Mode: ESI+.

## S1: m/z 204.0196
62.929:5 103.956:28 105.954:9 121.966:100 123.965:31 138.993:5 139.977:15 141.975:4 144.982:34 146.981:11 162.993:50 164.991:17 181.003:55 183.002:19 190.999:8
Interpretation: Reads as metal adduct ion. Confidence 0.71. It comes off at 8.2 min.

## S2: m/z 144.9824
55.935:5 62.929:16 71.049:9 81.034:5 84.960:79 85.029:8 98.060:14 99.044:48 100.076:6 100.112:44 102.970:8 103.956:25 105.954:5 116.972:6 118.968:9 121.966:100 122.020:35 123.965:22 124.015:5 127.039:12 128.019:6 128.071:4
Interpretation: No confident formula. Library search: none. It comes off at 9.9 min.

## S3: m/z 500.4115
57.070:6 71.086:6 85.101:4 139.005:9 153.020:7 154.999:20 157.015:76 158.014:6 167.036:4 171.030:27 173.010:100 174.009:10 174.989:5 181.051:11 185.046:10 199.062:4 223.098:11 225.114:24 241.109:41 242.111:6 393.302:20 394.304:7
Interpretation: By mass alone: 71.086 C5H11+, 57.070 C4H9+. No confident formula. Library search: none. It comes off at 7.9 min.

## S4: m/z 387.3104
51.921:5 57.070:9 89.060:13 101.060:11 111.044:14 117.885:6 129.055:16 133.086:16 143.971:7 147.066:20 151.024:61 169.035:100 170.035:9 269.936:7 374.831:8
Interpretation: By mass alone: 147.066 C6H11O4+, 133.086 C6H13O3+, 129.055 C6H9O3+, 111.044 C6H7O2+, 101.060 C5H9O2+, 89.060 C4H9O2+, 57.070 C4H9+. Often a marker: 133.086 (polyethylene glycol unit); isomers are possible. No confident formula. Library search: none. It comes off at 7.9 min.

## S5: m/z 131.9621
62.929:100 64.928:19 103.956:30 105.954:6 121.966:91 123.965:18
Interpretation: Reads as inorganic or metal-containing ion. Confidence 0.80. It comes off at 8.2 min.

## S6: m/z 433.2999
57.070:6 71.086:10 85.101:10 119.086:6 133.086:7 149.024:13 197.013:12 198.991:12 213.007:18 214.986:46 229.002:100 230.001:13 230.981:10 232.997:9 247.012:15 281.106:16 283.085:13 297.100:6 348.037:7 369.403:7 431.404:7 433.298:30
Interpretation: By mass alone: 133.086 C6H13O3+, 119.086 C9H11+, 85.101 C6H13+, 71.086 C5H11+, 57.070 C4H9+. No confident formula. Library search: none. It comes off at 7.9 min.

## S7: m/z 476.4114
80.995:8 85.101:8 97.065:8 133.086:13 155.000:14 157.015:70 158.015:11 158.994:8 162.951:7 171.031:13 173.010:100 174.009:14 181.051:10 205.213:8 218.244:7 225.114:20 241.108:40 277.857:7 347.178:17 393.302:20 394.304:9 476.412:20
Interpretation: By mass alone: 133.086 C6H13O3+, 97.065 C6H9O+, 85.101 C6H13+. No confident formula. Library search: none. It comes off at 7.7 min.

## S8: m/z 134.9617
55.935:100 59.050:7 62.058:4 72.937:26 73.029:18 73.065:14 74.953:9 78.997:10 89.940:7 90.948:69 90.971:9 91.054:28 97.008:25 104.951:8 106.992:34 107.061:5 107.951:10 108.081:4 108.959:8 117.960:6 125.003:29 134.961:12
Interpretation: Likely iron adduct ion: FeCH5NO3+. Confidence 0.97. It comes off at 9.1 min.

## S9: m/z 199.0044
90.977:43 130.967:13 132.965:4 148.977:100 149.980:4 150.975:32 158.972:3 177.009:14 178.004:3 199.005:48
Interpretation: Reads as inorganic or metal-containing ion. Confidence 0.80. It comes off at 8.3 min.

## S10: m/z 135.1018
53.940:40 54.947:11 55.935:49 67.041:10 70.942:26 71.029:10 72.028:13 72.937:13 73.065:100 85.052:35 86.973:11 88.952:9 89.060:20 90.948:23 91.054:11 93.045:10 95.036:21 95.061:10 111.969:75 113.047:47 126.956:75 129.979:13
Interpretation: Likely 2-(2-Ethoxyethoxy)ethanol, CCOCCOCCO (C6H14O3, [M+H]+). Much of the strong signal is not assigned to this ion. It comes off at 8.6 min.

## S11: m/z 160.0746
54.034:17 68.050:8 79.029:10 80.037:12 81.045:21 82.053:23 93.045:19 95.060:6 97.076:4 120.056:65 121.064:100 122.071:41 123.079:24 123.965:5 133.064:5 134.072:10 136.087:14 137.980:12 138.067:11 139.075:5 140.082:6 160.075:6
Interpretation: By mass alone: 120.056 C6H6N3+, 93.045 C5H5N2+, 68.050 C4H6N+, 54.034 C3H4N+. No confident formula. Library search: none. It comes off at 7.3 min.

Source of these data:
MS platform: Q Exactive
Study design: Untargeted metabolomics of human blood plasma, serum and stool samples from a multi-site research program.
Sample metadata: run type: blank
Dataset: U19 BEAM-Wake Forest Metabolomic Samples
